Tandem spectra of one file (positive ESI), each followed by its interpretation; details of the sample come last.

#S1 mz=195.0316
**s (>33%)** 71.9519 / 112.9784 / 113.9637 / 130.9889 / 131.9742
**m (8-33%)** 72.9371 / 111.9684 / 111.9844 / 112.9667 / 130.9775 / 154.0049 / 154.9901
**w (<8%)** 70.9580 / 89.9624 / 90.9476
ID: Reads as inorganic or metal-containing ion. Eluted at 5.5 min.

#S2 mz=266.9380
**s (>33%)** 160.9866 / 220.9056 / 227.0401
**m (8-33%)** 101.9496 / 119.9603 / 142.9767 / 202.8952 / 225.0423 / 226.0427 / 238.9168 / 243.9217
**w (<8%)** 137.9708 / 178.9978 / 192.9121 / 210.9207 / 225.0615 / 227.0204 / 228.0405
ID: Reads as inorganic or metal-containing ion. This scan alone may not settle the call. Eluted at 5.5 min.

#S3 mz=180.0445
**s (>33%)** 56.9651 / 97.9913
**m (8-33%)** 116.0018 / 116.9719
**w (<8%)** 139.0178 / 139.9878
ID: Reads as calcium adduct ion (CaC6H10N3O+). Eluted at 5.5 min.

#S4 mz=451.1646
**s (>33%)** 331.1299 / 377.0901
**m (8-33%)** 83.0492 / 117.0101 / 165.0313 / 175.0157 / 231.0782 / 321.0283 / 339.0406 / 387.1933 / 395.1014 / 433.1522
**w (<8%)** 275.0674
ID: Neutral losses: C4H8 to 395.1014. By mass alone: 83.0492 C5H7O+. Eluted at 5.5 min.

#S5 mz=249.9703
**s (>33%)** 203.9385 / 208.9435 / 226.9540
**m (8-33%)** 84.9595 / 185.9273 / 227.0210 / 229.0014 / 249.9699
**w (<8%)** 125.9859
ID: Reads as inorganic or metal-containing ion. Eluted at 5.6 min.

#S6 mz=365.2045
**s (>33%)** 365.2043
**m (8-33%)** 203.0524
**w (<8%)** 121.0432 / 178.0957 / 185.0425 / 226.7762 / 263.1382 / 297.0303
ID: The ion is C17H30N2NaO5+. This ion alone may not settle the call. Eluted at 5.6 min.

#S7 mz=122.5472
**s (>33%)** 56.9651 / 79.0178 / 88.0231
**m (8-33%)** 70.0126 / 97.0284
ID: Unassigned. Eluted at 5.6 min.

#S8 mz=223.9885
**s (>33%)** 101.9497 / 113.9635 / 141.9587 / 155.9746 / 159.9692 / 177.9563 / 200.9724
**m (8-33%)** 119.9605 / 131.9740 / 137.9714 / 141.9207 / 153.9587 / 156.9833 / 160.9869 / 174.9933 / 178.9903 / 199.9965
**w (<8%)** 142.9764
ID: Reads as inorganic or metal-containing ion. Eluted at 5.6 min.

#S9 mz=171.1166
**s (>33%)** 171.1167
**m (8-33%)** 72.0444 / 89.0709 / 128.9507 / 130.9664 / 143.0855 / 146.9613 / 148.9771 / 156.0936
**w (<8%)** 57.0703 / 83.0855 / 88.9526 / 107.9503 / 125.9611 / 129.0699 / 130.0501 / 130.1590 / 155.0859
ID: Tentative composition C13H15+. May be an in-source fragment. Eluted at 5.7 min.

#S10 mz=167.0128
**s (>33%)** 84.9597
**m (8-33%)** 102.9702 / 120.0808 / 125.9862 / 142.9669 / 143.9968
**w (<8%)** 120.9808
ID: Reads as inorganic or metal-containing ion. Eluted at 5.7 min.

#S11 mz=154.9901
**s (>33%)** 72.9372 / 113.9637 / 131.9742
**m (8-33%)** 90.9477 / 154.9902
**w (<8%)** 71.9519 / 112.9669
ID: Reads as inorganic or metal-containing ion. Eluted at 5.7 min.

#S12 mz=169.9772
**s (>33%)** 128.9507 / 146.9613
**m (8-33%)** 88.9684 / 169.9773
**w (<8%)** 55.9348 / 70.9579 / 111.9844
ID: Reads as inorganic or metal-containing ion. Eluted at 5.7 min.

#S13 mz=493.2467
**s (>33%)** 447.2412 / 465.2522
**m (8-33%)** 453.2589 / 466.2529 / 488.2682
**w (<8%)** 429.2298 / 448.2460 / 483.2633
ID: Neutral losses: CO to 465.2522, CH2O2 to 447.2412. Eluted at 5.7 min.

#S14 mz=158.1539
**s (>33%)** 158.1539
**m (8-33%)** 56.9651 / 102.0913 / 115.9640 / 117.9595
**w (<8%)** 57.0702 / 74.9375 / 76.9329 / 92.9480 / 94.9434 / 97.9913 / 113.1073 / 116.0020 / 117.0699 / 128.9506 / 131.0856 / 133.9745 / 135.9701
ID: The ion is C9H20NO+. This scan alone may not settle the call. Eluted at 5.7 min.

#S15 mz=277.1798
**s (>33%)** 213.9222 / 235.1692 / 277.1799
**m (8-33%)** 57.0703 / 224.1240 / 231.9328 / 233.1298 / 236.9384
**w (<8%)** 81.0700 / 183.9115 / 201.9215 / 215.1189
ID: Tentative composition C17H25O3+. This scan alone may not settle the call. Eluted at 5.8 min.

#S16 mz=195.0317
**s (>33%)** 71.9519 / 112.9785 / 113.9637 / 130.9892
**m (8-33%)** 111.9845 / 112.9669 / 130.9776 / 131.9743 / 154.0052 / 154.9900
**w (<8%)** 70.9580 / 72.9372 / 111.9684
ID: Reads as inorganic or metal-containing ion. Eluted at 5.9 min.

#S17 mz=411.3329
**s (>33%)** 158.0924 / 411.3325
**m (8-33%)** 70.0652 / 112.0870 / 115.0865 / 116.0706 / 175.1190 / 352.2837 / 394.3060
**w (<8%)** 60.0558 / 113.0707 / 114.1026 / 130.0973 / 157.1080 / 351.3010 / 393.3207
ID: Tentatively the lipid FA 16:1 amide of arginine (C22H42N4O3, [M+H]+). Eluted at 5.9 min.
Peak formulas, by exact mass: 411.3325 C22H43N4O3+ (precursor) | 394.3060 C22H40N3O3+ (loss of NH3) | 352.2837 C21H38NO3+ (loss of CH5N3) | 351.3010 C21H39N2O2+ (loss of CH4N2O) | 175.1190 C6H15N4O2+ | 158.0924 C6H12N3O2+ | 157.1080 C6H13N4O+ | 130.0973 C5H12N3O+ | 116.0706 C5H10NO2+ | 115.0865 C5H11N2O+ | 114.1026 C5H12N3+ | 113.0707 C5H9N2O+ | 112.0870 C5H10N3+ | 70.0652 C4H8N+

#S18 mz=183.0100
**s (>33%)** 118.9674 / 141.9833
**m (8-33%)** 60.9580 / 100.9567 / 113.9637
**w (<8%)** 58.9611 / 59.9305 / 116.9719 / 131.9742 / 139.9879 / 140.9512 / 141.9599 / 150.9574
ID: Reads as inorganic or metal-containing ion. Eluted at 5.9 min.

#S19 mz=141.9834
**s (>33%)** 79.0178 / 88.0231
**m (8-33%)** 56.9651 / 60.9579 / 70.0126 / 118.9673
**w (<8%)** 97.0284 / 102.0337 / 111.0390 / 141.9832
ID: Reads as inorganic or metal-containing ion. This scan alone may not settle the call. Eluted at 6.0 min.

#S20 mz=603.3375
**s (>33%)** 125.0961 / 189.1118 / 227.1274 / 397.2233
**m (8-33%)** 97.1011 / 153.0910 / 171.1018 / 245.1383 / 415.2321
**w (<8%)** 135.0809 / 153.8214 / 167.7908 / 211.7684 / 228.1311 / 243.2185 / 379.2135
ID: Tentative composition C30H51O12+. Eluted at 6.0 min.
Peak formulas, by exact mass: 415.2321 C21H35O8+ | 245.1383 C12H21O5+ | 227.1274 C12H19O4+ | 189.1118 C9H17O4+ | 171.1018 C9H15O3+ | 153.0910 C9H13O2+ | 135.0809 C9H11O+ | 125.0961 C8H13O+ | 97.1011 C7H13+

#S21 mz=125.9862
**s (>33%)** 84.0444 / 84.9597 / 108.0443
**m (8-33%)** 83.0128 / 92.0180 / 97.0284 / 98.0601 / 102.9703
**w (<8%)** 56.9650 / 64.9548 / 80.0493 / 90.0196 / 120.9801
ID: Reads as calcium adduct ion (CaC3H4NO2+). Eluted at 6.0 min.

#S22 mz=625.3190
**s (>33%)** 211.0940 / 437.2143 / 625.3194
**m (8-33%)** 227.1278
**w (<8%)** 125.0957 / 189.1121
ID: Tentative composition C30H50NaO12+. Eluted at 6.0 min.
Peak formulas, by exact mass: 625.3194 C30H50NaO12+ (precursor) | 437.2143 C21H34NaO8+ | 227.1278 C12H19O4+ | 211.0940 C9H16NaO4+ | 189.1121 C9H17O4+ | 125.0957 C8H13O+

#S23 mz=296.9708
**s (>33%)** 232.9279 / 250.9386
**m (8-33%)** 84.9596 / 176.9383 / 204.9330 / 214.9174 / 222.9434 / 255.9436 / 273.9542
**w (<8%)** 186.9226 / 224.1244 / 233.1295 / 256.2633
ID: Reads as inorganic or metal-containing ion. Eluted at 6.0 min.

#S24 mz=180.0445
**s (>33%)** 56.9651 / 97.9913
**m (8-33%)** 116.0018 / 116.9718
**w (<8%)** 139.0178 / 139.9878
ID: Reads as calcium adduct ion (CaC6H10N3O+). Eluted at 6.0 min.

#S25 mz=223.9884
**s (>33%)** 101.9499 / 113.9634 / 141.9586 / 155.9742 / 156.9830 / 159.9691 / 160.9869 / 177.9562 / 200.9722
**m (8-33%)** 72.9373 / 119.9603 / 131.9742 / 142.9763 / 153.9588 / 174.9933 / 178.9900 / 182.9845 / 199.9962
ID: Reads as inorganic or metal-containing ion. Eluted at 6.1 min.

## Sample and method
Species named by the depositors: Mammalia
Instrument: Q Exactive
Method: LC-MS/MS, Q Exactive, DDA
Material: in vitro digested food
Extract: 50% methanol
Project: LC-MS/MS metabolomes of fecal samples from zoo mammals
Keywords: Feces
MassIVE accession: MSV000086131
